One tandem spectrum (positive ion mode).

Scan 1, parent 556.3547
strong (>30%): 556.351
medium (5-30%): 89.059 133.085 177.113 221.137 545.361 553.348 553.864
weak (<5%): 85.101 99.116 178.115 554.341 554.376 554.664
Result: Fragments with one fitting formula: 99.116 C7H15+, 85.101 C6H13+. Formula: undetermined. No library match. RT = 6.0 min
